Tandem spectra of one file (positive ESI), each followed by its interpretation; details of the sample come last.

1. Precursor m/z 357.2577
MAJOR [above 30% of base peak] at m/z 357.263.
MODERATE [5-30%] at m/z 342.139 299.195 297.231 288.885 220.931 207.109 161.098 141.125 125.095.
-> Tentative composition C18H38NaO5+. Another ion of the same compound would help confirm this. Much of the strong signal is not assigned to this ion. RT = 343 s

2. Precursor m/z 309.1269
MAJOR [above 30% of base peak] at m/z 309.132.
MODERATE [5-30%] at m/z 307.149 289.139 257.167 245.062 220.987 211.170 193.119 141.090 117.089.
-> Tentative composition C14H22NaO6+. Another ion of the same compound would help confirm this. RT = 344 s

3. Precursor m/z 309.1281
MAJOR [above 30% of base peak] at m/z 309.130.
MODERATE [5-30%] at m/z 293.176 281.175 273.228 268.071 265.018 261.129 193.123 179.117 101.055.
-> Tentative composition C14H22NaO6+. Another ion of the same compound would help confirm this. RT = 346 s

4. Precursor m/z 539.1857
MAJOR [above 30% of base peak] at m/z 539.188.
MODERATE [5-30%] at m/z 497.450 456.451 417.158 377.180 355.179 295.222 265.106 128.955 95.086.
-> Small ions: 95.086 C7H11+. RT = 346 s

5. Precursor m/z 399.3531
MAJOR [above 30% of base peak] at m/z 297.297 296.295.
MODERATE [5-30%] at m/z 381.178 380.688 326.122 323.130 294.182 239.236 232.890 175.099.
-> The ion is C23H47N2O3+. A better scan would help confirm this. RT = 348 s

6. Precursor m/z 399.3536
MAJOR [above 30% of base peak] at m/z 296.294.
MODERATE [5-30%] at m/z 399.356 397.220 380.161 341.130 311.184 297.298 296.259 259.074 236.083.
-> Likely pendecamaine, CCCCCCCCCCCCCCCC(=O)NCCC[N+](C)(C)CC(=O)[O-] or a close isomer (C23H46N2O3, [M+H]+). A better scan would help confirm this. (p = 0.75). RT = 348 s.
Assigned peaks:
  296.259 = C18H34NO2+ loss of C5H13NO
  296.294 = C19H38NO+ loss of C4H9NO2
  399.356 = C23H47N2O3+ precursor
Candidates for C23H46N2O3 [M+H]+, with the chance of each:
  0.75 pendecamaine, CCCCCCCCCCCCCCCC(=O)NCCC[N+](C)(C)CC(=O)[O-]
  0.25 none of these

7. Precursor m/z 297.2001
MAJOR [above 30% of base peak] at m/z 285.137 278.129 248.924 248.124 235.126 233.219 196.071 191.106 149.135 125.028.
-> Tentative composition C15H30NaO4+. Another ion of the same compound would help confirm this. Much of the strong signal is not assigned to this ion. RT = 349 s

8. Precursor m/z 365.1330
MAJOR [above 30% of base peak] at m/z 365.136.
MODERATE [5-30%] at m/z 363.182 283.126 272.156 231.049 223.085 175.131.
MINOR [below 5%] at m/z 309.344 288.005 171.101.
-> Tentative composition C20H22NaO5+. Another ion of the same compound would help confirm this. RT = 356 s

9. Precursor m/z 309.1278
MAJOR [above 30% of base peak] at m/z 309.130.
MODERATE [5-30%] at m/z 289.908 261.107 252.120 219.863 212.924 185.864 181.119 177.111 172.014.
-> Tentative composition C14H22NaO6+. Another ion of the same compound would help confirm this. RT = 356 s

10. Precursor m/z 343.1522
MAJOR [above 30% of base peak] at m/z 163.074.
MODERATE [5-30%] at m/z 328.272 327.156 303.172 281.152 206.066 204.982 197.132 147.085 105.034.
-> Tentatively Di(propylene glycol) dibenzoate, CC(COCC(C)OC(=O)c1ccccc1)OC(=O)c1ccccc1 (C20H22O5, [M+H]+). RT = 356 s

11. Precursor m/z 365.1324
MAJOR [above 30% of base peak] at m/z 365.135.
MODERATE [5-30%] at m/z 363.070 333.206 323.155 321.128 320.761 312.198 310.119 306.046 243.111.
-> Tentative composition C20H22NaO5+. Another ion of the same compound would help confirm this. RT = 357 s

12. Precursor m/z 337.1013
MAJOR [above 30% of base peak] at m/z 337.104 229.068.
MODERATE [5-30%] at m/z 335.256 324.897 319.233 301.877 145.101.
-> Tentative composition C18H18NaO5+. Another ion of the same compound would help confirm this. RT = 359 s

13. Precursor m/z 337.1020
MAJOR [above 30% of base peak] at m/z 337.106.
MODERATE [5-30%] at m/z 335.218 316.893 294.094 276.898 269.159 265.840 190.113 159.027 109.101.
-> Tentative composition C18H18NaO5+. Another ion of the same compound would help confirm this. RT = 360 s

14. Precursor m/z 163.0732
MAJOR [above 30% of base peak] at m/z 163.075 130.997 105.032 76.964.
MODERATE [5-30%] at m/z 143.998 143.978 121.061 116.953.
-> The ion is C10H11O2+. A better scan would help confirm this. RT = 365 s

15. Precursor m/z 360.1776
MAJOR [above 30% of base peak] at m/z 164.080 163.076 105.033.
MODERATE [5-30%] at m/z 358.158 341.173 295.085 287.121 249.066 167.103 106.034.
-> The ion is C20H26NO5+. A better scan would help confirm this. (p = 0.94). RT = 365 s.
Assigned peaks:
  105.033 = C7H5O+
  163.076 = C10H11O2+ loss of C10H15NO3
Candidates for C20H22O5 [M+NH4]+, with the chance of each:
  0.30 Di(propylene glycol) dibenzoate, CC(COCC(C)OC(=O)c1ccccc1)OC(=O)c1ccccc1
  0.12 2-(2-benzoyloxypropoxy)propyl benzoate, CC(COC(=O)c1ccccc1)OCC(C)OC(=O)c1ccccc1
  0.58 none of these

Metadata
Species: Homo sapiens
Acquired on: maXis
Method: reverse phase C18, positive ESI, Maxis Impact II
Material: skin swab, chest
Time: Week 5
Clinical group: healthy
Project: Lululemon clothes study
MassIVE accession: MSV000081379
